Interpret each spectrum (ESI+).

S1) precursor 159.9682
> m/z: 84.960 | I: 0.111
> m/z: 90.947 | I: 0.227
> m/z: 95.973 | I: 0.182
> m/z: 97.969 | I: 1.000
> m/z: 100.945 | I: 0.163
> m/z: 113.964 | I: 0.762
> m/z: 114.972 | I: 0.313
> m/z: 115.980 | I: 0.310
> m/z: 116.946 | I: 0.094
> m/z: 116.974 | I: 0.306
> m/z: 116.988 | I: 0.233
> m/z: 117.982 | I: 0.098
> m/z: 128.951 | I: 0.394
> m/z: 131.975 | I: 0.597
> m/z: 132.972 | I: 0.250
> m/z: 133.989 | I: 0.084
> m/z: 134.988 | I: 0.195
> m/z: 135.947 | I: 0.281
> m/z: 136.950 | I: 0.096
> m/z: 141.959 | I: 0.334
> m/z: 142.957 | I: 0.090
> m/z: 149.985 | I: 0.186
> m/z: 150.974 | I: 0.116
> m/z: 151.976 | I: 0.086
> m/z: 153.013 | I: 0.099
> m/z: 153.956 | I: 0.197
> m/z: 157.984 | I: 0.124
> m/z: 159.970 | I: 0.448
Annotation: Reads as inorganic or metal-containing ion. This scan alone may not settle the call. Estimated probability 0.73. It comes off at 15.0 min.

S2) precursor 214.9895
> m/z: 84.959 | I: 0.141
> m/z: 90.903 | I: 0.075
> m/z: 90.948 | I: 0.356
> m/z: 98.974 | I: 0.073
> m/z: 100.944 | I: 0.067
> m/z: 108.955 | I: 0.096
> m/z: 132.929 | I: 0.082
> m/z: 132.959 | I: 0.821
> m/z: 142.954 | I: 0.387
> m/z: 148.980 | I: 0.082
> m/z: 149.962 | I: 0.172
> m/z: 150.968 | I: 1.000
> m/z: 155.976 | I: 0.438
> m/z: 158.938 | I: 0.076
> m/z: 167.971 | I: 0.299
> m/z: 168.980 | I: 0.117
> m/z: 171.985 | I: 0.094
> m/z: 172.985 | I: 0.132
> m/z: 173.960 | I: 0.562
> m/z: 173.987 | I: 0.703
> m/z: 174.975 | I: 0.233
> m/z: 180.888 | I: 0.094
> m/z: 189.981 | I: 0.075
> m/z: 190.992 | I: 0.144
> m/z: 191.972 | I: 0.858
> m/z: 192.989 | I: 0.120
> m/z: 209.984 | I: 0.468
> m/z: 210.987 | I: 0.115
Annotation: Reads as inorganic or metal-containing ion. Estimated probability 0.80. It comes off at 15.0 min.

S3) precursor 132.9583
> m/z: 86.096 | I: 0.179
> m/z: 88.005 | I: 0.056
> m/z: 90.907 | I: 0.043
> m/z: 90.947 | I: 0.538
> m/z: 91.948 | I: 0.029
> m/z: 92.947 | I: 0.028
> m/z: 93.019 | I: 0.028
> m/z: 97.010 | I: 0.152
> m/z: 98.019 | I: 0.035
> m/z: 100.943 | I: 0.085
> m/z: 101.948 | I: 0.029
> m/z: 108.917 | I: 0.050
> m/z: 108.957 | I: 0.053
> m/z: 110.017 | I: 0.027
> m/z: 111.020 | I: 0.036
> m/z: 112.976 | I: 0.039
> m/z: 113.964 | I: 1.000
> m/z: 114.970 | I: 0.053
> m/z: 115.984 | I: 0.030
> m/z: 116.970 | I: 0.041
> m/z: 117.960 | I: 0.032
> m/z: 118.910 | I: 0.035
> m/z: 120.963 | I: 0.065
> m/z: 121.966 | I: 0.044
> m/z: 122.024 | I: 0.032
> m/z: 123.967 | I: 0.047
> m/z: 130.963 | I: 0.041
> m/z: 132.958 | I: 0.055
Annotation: Reads as inorganic or metal-containing ion. Estimated probability 0.80. It comes off at 15.0 min.

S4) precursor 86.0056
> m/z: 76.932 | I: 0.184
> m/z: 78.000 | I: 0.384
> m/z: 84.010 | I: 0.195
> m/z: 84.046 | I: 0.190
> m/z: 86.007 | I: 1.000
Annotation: Ion formula probably C3H4NS+. It comes off at 15.0 min.

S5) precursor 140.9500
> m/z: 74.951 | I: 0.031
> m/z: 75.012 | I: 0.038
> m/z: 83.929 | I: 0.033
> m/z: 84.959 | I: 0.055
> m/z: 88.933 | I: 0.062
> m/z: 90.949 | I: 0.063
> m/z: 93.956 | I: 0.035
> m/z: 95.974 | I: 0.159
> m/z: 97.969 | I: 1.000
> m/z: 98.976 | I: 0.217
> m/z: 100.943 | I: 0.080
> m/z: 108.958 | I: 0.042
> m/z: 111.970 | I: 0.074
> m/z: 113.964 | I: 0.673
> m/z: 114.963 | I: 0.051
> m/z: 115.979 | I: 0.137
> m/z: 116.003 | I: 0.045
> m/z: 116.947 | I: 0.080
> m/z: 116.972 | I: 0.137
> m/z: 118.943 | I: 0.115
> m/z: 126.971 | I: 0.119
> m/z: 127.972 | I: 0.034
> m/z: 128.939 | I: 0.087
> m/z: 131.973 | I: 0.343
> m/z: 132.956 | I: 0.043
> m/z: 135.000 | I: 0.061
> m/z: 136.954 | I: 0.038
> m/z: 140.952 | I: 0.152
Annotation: Reads as inorganic or metal-containing ion. Estimated probability 0.80. It comes off at 15.0 min.

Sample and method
Source: Mus musculus
Instrument: Bruker impact HD (Q-TOF)
Preparation in this study: Tissue and biofluid extracts analysed by LC-MS/MS on a Bruker impact HD Q-TOF.
This injection: time: embryonic day 17.5
Data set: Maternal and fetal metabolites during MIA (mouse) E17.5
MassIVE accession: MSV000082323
